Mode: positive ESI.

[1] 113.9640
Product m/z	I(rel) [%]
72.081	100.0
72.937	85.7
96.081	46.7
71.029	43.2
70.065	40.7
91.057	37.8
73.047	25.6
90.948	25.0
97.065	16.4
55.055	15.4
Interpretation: Probably not a sample metabolite as such: iron adduct ion, FeC2H4NO+. A better scan would help confirm this. (p = 0.95). It comes off at 2.3 min.

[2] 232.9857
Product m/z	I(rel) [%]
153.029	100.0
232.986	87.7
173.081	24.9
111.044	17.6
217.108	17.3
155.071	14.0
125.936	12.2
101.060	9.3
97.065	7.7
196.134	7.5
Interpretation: Neutral losses: SO3 to 153.029. It comes off at 2.2 min.

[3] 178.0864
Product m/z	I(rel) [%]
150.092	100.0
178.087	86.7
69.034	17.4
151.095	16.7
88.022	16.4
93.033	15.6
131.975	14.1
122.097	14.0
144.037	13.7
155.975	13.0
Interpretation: Ion C10H12NO2+, likely [M+H]+ of C10H11NO2; structure open. A better scan would help confirm this. (p = 0.81). It comes off at 2.1 min.

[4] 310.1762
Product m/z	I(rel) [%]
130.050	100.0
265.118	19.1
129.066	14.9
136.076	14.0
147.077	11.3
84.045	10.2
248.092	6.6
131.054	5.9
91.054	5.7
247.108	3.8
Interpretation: Main product ions: 265.118 C13H17N2O4+, 130.050 C5H8NO3+, 129.066 C5H9N2O2+. Best ion formula, uncertain: C15H24N3O4+. (p = 0.89). It comes off at 1.9 min.

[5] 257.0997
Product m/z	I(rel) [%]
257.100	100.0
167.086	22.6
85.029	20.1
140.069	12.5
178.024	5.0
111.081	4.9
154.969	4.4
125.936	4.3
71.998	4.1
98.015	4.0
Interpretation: The ion is C10H18NaO6+. Another ion of the same compound would help confirm this. It comes off at 2.1 min.

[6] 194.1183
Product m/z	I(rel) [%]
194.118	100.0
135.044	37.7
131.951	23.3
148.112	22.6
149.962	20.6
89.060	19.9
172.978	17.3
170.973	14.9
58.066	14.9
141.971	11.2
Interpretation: Best ion formula, uncertain: C11H16NO2+. A better scan would help confirm this. It comes off at 2.0 min.

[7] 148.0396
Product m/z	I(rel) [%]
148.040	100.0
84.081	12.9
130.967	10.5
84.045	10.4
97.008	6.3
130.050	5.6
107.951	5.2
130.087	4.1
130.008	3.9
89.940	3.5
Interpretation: Best ion formula, uncertain: C8H6NO2+. This spectrum alone may not be enough to confirm it. It comes off at 2.1 min.

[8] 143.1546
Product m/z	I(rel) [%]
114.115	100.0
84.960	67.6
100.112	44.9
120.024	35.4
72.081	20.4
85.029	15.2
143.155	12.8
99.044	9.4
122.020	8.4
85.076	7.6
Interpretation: Fragments: 100.112 C6H14N+, 72.081 C4H10N+. Ion C8H19N2+, likely [M+H]+ of C8H18N2; structure open. (p = 0.84). It comes off at 2.4 min.

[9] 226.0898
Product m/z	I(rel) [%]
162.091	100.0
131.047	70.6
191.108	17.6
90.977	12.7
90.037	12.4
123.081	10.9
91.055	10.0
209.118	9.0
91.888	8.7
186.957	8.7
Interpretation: Fragments: 162.091 C10H12NO+, 123.081 C8H11O+, 90.037 C3H8NS+. Ion C11H16NO2S+, likely [M+H]+ of C11H15NO2S; structure open. (p = 0.81). It comes off at 2.2 min.

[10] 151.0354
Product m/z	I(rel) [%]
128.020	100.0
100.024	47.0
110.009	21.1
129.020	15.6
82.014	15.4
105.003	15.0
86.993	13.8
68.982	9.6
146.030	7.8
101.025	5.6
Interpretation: Probably not a sample metabolite as such: magnesium adduct ion, MgC5H7N2O2+. (p = 0.79). It comes off at 1.9 min.

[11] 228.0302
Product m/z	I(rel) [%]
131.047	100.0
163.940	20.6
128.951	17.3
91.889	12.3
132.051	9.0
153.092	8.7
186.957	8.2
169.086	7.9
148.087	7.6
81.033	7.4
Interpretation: Not annotated. It comes off at 2.3 min.

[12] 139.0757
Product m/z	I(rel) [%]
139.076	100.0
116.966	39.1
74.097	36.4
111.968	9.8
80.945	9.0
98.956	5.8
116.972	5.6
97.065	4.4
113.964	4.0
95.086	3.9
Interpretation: Best ion formula, uncertain: C8H11O2+. A better scan would help confirm this. It comes off at 2.0 min.

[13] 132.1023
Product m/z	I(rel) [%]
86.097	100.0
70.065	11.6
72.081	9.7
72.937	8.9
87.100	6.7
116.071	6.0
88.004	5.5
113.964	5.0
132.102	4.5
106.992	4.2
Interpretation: Main product ions: 116.071 C5H10NO2+, 86.097 C5H12N+, 72.081 C4H10N+, 70.065 C4H8N+. Tentatively Leucine, CC(C)CC(N)C(=O)O or a related isomer (C6H13NO2, [M+H]+). Likely class: Carboxylic acids and derivatives. (p = 0.66). It comes off at 2.0 min.
Possible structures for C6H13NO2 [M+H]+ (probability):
Leucine, CC(C)CC(N)C(=O)O: 66%
Isoleucine, CCC(C)C(N)C(=O)O: 3%
something else: 31%

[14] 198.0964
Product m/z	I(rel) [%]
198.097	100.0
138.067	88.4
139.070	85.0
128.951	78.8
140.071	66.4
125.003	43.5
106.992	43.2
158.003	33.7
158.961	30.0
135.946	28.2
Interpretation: Not annotated. It comes off at 2.0 min.

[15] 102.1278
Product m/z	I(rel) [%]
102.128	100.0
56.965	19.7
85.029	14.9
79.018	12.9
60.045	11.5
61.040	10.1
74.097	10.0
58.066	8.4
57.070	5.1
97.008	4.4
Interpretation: Ion C6H16N+, likely [M+H]+ of C6H15N; structure open. It comes off at 2.2 min.

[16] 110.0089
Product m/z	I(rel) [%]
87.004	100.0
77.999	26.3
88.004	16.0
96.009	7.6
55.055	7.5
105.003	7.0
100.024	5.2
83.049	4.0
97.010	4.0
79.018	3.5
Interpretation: Probably not a sample metabolite as such: magnesium adduct ion, MgC3H4NO2+. (p = 0.94). It comes off at 2.3 min.

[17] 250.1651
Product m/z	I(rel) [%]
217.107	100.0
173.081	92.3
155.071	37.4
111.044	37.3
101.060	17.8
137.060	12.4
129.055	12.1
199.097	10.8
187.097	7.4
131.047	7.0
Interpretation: Best ion formula, uncertain: C11H24NO5+. Another ion of the same compound would help confirm this. (p = 0.85). It comes off at 2.2 min.

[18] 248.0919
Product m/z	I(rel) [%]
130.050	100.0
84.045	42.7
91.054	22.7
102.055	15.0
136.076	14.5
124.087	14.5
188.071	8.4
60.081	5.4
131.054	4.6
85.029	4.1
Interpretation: Assigned ions: 130.050 C5H8NO3+, 91.054 C7H7+, 84.045 C4H6NO+. Tentatively N-Phenylacetylglutamic acid, O=C(O)CCC(NC(=O)Cc1ccccc1)C(=O)O or a related isomer (C13H15NO5, [M+H-H2O]+). Likely class: Carboxylic acids and derivatives. (p = 0.62). It comes off at 2.0 min.
Possible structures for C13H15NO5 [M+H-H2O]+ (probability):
N-Phenylacetylglutamic acid, O=C(O)CCC(NC(=O)Cc1ccccc1)C(=O)O: 44%
something else: 56%

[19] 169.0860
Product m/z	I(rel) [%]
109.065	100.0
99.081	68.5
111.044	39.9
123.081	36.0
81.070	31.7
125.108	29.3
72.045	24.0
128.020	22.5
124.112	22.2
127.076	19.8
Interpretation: Ion C9H13O3+, likely [M+H]+ of C9H12O3; structure open. (p = 0.78). It comes off at 2.0 min.
Possible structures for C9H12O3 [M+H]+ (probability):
4,4-dimethyl-3-(2-oxopropylidene)oxolan-2-one, CC(=O)C=C1C(=O)OCC1(C)C: 19%
Epoxyoxophorone, CC1(C)CC(=O)C2OC2(C)C1=O: 10%
something else: 71%

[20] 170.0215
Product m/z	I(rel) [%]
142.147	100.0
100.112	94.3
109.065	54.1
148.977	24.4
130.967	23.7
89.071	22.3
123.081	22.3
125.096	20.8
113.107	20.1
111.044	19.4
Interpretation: No annotation. It comes off at 2.1 min.

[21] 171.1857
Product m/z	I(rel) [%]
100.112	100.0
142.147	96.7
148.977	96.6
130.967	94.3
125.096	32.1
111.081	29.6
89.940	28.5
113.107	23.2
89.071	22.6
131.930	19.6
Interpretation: The ion is C10H23N2+. A better scan would help confirm this. Much of the strong signal is not assigned to this ion. It comes off at 2.0 min.

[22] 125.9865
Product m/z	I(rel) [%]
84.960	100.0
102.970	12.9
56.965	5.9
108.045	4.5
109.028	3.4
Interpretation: Probably not a sample metabolite as such: calcium adduct ion, CaC3H4NO2+. (p = 0.65). It comes off at 2.1 min.

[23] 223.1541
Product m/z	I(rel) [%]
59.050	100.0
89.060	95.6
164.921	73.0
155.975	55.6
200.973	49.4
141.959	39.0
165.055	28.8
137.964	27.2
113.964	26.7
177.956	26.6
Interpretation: Main product ions: 89.060 C4H9O2+, 59.050 C3H7O+. Ion C10H23O5+, likely [M+H]+ of C10H22O5; structure open. Much of the strong signal is not assigned to this ion. It comes off at 2.0 min.

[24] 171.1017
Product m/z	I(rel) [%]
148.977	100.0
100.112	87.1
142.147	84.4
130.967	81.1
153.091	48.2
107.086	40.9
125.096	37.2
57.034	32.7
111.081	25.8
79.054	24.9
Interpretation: Fragment formulas: 153.091 C9H13O2+, 125.096 C8H13O+, 111.081 C7H11O+, 107.086 C8H11+, 79.054 C6H7+, 57.034 C3H5O+. Ion C9H15O3+, likely [M+H]+ of C9H14O3; structure open. Much of the strong signal is not assigned to this ion. It comes off at 2.0 min.

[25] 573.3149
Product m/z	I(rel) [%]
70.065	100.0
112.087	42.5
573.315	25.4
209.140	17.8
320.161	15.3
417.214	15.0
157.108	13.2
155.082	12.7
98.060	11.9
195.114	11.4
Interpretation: Main product ions: 320.161 C16H22N3O4+, 209.140 C10H17N4O+, 112.087 C5H10N3+, 70.065 C4H8N+. Tentatively NC(N)=NCCCC(N)C(=O)N1CCCC1C(=O)N1CCCC1C(=O)NCC(=O)NC(Cc1ccccc1)C(=O)O or a related isomer (C27H40N8O6, [M+H]+). (p = 0.63). It comes off at 2.2 min.
Possible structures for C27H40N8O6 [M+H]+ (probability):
NC(N)=NCCCC(N)C(=O)N1CCCC1C(=O)N1CCCC1C(=O)NCC(=O)NC(Cc1ccccc1)C(=O)O: 63%
something else: 37%

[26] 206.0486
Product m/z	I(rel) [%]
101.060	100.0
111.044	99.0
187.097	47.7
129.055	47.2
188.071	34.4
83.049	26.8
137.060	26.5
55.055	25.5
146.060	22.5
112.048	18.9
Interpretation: Small ions: 129.055 C6H9O3+, 111.044 C6H7O2+, 101.060 C5H9O2+, 83.049 C5H7O+, 55.055 C4H7+. It comes off at 2.2 min.

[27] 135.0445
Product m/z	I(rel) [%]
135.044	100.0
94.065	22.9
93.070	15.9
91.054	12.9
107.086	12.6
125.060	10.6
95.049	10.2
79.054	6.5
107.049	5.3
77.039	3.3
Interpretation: Best ion formula, uncertain: C8H7O2+. Another ion of the same compound would help confirm this. It comes off at 2.4 min.

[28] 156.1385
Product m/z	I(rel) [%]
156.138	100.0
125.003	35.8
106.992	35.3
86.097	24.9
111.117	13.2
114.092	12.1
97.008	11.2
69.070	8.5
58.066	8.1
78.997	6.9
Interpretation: Assigned ions: 114.092 C6H12NO+, 111.117 C8H15+, 86.097 C5H12N+, 69.070 C5H9+, 58.066 C3H8N+. Best ion formula, uncertain: C9H18NO+. It comes off at 2.4 min.

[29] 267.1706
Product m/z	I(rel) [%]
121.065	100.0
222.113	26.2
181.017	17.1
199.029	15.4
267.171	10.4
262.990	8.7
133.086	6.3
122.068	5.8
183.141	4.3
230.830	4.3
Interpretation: Fragments: 222.113 C12H16NO3+, 121.065 C8H9O+. Best ion formula, uncertain: C14H23N2O3+. (p = 0.70). It comes off at 2.3 min.

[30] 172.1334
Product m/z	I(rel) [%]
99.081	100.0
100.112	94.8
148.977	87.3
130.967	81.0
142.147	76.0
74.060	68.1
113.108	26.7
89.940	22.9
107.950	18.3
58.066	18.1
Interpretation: Assigned ions: 100.112 C6H14N+, 99.081 C6H11O+. Ion C9H18NO2+, likely [M+H]+ of C9H17NO2; structure open. Much of the strong signal is not assigned to this ion. It comes off at 2.1 min.

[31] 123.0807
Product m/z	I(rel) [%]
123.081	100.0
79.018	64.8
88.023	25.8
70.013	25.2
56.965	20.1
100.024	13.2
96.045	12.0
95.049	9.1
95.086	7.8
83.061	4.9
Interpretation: Fragments: 95.086 C7H11+, 95.049 C6H7O+, 79.018 C5H3O+. Ion C8H11O+, likely [M+H]+ of C8H10O; structure open. It comes off at 2.1 min.

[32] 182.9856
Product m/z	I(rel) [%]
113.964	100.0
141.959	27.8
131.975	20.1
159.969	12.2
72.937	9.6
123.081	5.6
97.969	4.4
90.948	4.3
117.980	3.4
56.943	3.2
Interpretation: Reads as inorganic or metal-containing ion. (p = 0.80). It comes off at 2.1 min.

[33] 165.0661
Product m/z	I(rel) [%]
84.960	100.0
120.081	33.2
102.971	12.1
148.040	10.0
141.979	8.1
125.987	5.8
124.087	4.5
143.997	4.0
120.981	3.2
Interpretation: Neutral losses: NH3 to 148.040. It comes off at 2.2 min.

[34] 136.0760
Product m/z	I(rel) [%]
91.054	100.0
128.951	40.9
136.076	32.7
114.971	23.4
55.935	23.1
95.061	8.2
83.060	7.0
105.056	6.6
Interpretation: The ion is C8H10NO+. A better scan would help confirm this. (p = 0.98). It comes off at 1.9 min.

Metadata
Species: Homo sapiens
Acquired on: Q Exactive
Study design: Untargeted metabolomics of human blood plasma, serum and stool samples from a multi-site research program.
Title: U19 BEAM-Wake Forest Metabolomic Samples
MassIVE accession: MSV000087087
